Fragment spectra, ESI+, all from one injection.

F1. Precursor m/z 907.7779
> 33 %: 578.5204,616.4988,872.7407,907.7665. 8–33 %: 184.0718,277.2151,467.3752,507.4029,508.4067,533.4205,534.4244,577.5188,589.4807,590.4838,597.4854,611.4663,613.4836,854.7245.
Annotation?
Best ion formula, uncertain: C55H104NO8+. What was isolated is the M+1 isotope of that ion.

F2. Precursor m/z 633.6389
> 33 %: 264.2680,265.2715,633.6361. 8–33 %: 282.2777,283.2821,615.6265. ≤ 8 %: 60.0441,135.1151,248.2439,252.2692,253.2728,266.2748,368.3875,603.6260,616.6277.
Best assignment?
Probably Cer 42:1;O2, C42H83NO3, as [M+H-H2O]+. What was isolated is the M+1 isotope of that ion. (p = 0.72).

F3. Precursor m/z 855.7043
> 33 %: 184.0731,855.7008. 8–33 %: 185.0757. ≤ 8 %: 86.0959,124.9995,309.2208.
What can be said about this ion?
Probably PC O-42:3, C50H96NO7P, as [M+H]+. What was isolated is the M+1 isotope of that ion. (p = 0.79).

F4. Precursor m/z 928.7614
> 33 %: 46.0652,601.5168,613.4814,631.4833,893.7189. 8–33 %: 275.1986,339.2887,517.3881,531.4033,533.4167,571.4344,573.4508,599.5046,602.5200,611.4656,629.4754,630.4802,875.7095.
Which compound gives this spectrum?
Best ion formula, uncertain: C57H102NO8+. Class: Glycerolipids. (p = 0.87).
Peaks:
  339.2887: C21H39O3+
  517.3881: C32H53O5+
  531.4033: C33H55O5+
  571.4344: C36H59O5+
  573.4508: C36H61O5+
  599.5046: C39H67O4+
  601.5168: C39H69O4+
  611.4656: C39H63O5+
  613.4814: C39H65O5+
  629.4754: C39H65O6+
  875.7095: C57H95O6+ (loss of 2 H2O + NH3)
  893.7189: C57H97O7+ (loss of H2O + NH3)

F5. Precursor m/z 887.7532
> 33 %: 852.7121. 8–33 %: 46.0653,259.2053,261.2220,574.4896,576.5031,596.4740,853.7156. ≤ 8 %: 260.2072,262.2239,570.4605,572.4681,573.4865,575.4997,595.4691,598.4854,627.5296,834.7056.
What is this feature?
Ion formula C55H100NO7+; adduct and structure open. What was isolated is the M+1 isotope of that ion.

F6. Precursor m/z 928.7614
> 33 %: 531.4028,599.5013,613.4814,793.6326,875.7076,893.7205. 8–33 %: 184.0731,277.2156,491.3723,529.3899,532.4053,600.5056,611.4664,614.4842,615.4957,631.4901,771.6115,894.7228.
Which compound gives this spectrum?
Best ion formula, uncertain: C57H102NO8+.
Peaks:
  184.0731: C9H12O4+•
  277.2156: C18H29O2+
  491.3723: C30H51O5+
  529.3899: C33H53O5+
  531.4028: C33H55O5+
  599.5013: C39H67O4+
  611.4664: C39H63O5+
  613.4814: C39H65O5+
  615.4957: C39H67O5+
  631.4901: C39H67O6+
  771.6115: C48H83O7+ (loss of C9H19NO)
  875.7076: C57H95O6+ (loss of 2 H2O + NH3)
  893.7205: C57H97O7+ (loss of H2O + NH3)

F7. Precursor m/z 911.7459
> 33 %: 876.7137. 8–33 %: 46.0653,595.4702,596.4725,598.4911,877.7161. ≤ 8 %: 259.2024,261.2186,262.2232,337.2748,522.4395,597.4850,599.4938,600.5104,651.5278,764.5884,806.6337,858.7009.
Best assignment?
By mass alone: 46.0653 C2H8N+. Formula: undetermined. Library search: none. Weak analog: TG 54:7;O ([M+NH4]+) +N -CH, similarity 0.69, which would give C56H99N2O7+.

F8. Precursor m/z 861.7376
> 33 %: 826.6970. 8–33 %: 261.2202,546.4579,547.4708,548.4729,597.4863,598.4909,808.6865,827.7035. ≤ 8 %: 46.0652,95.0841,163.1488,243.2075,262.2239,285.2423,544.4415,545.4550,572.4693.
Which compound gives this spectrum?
Precursor loses H2O + NH3 to 826.6970. By mass alone: 46.0652 C2H8N+. Formula: undetermined. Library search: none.

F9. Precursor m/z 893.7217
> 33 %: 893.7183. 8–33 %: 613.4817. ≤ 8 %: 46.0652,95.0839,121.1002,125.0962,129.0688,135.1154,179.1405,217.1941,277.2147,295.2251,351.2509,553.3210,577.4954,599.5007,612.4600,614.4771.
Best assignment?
Best ion formula, uncertain: C55H98NaO7+.
Peaks:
  121.1002: C9H13+
  125.0962: C8H13O+
  179.1405: C10H20NaO+
  217.1941: C16H25+
  351.2509: C19H36NaO4+
  893.7183: C55H98NaO7+ (precursor)

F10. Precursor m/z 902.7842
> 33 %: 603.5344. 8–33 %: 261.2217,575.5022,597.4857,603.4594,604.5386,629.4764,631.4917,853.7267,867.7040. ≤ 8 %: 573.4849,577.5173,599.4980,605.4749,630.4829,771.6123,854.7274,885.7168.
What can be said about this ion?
Best ion formula, uncertain: C56H104NO7+. The call may need more than this one scan. (p = 0.56).
Peaks:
  261.2217: C18H29O+
  573.4849: C37H65O4+
  575.5022: C37H67O4+
  577.5173: C37H69O4+
  603.4594: C37H63O6+
  603.5344: C39H71O4+
  605.4749: C37H65O6+
  631.4917: C39H67O6+
  853.7267: C55H97O6+ (loss of CH7NO)

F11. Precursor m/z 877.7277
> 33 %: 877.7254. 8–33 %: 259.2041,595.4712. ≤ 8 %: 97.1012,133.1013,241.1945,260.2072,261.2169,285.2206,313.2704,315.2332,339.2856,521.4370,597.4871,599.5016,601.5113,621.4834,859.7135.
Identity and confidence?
Best ion formula, uncertain: C55H98NaO6+.
Peaks:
  97.1012: C7H13+
  133.1013: C10H13+
  241.1945: C18H25+
  259.2041: C16H28NaO+
  285.2206: C20H29O+
  339.2856: C19H40NaO3+
  521.4370: C36H57O2+
  621.4834: C39H66NaO4+
  859.7135: C55H96NaO5+ (loss of H2O)
  877.7254: C55H98NaO6+ (precursor)

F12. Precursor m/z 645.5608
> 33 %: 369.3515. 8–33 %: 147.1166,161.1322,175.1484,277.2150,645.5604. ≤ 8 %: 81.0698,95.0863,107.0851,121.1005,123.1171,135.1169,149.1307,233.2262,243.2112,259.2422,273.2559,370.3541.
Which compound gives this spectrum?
Tentatively the lipid CE 18:4 (C45H72O2, [M+H]+). (p = 0.64).
Peaks:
  81.0698: C6H9+
  95.0863: C7H11+
  107.0851: C8H11+
  135.1169: C10H15+
  147.1166: C11H15+
  161.1322: C12H17+
  175.1484: C13H19+
  233.2262: C17H29+
  243.2112: C18H27+
  259.2422: C19H31+
  277.2150: C18H29O2+
  369.3515: C27H45+
  645.5604: C45H73O2+ (precursor)

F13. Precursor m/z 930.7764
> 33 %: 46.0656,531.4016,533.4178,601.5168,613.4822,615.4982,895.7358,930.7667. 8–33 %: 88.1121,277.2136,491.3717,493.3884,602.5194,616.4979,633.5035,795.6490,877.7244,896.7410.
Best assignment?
Precursor loses H2O + NH3 to 895.7358. By mass alone: 88.1121 C5H14N+, 46.0656 C2H8N+. Formula: undetermined. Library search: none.

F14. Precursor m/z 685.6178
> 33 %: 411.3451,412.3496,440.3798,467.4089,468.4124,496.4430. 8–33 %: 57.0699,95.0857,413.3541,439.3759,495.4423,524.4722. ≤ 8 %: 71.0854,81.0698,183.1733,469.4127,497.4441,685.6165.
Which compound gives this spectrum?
By mass alone: 95.0857 C7H11+, 71.0854 C5H11+, 57.0699 C4H9+. Formula: undetermined. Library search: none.

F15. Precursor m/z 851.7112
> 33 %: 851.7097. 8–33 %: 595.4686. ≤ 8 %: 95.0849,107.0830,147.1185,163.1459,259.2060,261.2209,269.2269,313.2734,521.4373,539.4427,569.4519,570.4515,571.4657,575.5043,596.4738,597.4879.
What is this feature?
Best ion formula, uncertain: C55H95O6+.

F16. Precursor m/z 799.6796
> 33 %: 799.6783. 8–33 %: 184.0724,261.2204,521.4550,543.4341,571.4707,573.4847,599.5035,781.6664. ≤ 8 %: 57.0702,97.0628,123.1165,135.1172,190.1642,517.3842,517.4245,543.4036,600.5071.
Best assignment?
Precursor loses H2O to 781.6664. By mass alone: 135.1172 C10H15+, 123.1165 C9H15+, 57.0702 C4H9+. Formula: undetermined. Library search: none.

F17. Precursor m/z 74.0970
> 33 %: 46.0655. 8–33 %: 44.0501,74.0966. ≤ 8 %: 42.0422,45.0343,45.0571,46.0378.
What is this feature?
Ion formula C4H12N+; adduct and structure open. (p = 1.00).
Peaks:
  44.0501: C2H6N+ (loss of C2H6)
  46.0655: C2H8N+ (loss of C2H4)
  74.0966: C4H12N+ (precursor)

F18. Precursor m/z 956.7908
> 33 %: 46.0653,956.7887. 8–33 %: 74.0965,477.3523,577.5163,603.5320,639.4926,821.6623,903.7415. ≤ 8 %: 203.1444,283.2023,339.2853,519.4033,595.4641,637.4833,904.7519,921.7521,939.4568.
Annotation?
By mass alone: 74.0965 C4H12N+, 46.0653 C2H8N+. Formula: undetermined. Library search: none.

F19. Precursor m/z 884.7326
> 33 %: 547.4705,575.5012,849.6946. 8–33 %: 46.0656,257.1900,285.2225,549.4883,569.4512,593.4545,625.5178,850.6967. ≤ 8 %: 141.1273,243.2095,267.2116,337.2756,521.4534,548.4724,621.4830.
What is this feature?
Precursor loses H2O + NH3 to 849.6946. By mass alone: 141.1273 C9H17O+, 46.0656 C2H8N+. Formula: undetermined. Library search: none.

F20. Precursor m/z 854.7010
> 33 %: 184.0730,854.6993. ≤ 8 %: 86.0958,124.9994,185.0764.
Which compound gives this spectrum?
C50H97NO7P+; most likely C50H96NO7P as [M+H]+. No structure assigned. (p = 0.85).
Peaks:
  184.0730: C5H15NO4P+
  854.6993: C50H97NO7P+ (precursor)

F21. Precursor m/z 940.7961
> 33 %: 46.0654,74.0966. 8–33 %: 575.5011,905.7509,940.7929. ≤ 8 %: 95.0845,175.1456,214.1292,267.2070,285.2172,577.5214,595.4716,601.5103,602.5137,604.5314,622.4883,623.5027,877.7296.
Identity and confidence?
By mass alone: 74.0966 C4H12N+, 46.0654 C2H8N+. Formula: undetermined. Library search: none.

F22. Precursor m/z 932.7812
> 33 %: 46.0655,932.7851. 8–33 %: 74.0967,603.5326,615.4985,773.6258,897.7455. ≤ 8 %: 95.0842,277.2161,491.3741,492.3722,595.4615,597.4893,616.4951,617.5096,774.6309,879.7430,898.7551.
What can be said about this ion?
By mass alone: 74.0967 C4H12N+, 46.0655 C2H8N+. Formula: undetermined. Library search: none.

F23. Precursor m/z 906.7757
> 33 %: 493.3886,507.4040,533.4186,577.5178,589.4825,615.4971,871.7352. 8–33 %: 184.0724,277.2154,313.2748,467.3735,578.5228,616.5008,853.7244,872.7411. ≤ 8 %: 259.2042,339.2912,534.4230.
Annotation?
Best ion formula, uncertain: C55H104NO8+.
Peaks:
  259.2042: C18H27O+
  277.2154: C18H29O2+
  313.2748: C19H37O3+
  467.3735: C28H51O5+
  493.3886: C30H53O5+
  507.4040: C31H55O5+
  533.4186: C33H57O5+
  577.5178: C37H69O4+
  589.4825: C37H65O5+
  853.7244: C55H97O6+ (loss of 2 H2O + NH3)
  871.7352: C55H99O7+ (loss of H2O + NH3)

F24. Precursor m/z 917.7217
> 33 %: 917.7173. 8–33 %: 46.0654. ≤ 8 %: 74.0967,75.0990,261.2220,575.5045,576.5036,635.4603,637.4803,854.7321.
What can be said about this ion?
By mass alone: 74.0967 C4H12N+, 46.0654 C2H8N+. Formula: undetermined. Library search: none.

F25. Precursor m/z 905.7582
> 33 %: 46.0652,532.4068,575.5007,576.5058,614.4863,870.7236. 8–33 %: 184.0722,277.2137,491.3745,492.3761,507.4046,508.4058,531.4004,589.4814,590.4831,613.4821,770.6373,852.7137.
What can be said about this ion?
By mass alone: 46.0652 C2H8N+. Formula: undetermined. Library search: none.

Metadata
Source: Homo sapiens
Acquired on: 6545 Q-TOF LC/MS
Dose: 40 uL injection
Data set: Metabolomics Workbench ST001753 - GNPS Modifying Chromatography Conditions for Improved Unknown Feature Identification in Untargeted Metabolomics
